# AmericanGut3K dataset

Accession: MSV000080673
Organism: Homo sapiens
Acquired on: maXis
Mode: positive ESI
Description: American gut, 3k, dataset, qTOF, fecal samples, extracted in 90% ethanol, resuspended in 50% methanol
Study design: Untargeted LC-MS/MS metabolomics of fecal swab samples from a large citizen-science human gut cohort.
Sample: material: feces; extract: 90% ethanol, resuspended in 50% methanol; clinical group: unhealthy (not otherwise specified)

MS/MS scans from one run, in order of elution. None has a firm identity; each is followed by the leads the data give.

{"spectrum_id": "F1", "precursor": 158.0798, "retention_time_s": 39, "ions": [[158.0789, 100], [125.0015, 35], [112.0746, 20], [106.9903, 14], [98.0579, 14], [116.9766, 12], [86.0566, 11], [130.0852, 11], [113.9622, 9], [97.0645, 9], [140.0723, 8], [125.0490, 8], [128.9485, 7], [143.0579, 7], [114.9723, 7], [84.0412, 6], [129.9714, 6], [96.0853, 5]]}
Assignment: Ion formula C7H12NO3+; adduct and structure open. A better scan would help confirm this.

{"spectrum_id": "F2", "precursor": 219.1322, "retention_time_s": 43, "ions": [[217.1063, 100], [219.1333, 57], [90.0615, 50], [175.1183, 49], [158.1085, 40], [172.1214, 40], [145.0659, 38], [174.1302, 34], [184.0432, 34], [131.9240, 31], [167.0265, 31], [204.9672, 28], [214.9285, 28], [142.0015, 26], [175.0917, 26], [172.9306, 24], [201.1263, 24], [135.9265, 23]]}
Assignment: Ion formula probably C9H19N2O4+. A better scan would help confirm this.

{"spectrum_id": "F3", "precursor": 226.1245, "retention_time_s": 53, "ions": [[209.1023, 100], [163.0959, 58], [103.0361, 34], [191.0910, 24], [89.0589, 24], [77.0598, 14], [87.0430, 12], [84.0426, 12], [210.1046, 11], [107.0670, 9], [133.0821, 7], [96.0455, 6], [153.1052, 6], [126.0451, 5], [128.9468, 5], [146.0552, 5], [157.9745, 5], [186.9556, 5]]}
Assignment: No formula scored well. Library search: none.

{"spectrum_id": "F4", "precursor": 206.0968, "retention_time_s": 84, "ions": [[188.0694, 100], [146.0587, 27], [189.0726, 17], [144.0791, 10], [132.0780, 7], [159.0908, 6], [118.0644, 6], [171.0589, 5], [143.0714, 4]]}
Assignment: Fragments with one fitting formula: 144.0791 C10H10N+. No formula scored well. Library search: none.

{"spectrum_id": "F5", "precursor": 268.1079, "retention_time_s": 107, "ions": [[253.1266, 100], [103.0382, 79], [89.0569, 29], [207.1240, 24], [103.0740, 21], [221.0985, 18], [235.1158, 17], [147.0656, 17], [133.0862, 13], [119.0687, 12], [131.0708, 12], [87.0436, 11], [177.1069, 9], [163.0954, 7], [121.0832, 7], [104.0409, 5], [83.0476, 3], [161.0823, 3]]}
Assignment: Fragments with one fitting formula: 87.0436 C4H7O2+. No formula scored well. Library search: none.

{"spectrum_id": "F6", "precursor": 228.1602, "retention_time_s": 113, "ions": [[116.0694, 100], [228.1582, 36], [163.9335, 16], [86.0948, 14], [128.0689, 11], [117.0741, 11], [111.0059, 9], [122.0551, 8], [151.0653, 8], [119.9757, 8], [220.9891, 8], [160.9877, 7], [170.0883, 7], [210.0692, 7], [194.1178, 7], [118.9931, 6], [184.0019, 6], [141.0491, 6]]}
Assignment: Ion formula probably C12H22NO3+. Estimated probability 0.53.
Fragment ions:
86.0948 C5H12N+ (loss of C7H10O3)
111.0059 C5H3O3+ (loss of C7H19N)
116.0694 C5H10NO2+ (loss of C7H12O)
128.0689 C6H10NO2+ (loss of C6H12O)
228.1582 C12H22NO3+ precursor

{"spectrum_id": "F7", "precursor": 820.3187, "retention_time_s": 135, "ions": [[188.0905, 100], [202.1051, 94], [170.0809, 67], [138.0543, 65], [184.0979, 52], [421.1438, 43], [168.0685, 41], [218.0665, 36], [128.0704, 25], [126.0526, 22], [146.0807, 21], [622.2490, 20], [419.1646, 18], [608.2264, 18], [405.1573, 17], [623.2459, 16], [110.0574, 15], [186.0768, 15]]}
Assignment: Fragments with one fitting formula: 170.0809 C8H12NO3+, 146.0807 C6H12NO3+, 138.0543 C7H8NO2+, 128.0704 C6H10NO2+. No formula scored well. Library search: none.

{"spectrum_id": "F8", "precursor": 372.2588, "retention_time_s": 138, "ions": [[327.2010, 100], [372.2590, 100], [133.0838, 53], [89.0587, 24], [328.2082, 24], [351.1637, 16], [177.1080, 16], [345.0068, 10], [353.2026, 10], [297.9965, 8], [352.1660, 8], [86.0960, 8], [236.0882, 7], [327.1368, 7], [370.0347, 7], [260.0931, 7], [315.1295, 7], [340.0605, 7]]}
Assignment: Fragments with one fitting formula: 89.0587 C4H9O2+, 86.0960 C5H12N+. Possible markers: 89.0587 (polyethylene glycol unit). No formula scored well. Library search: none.
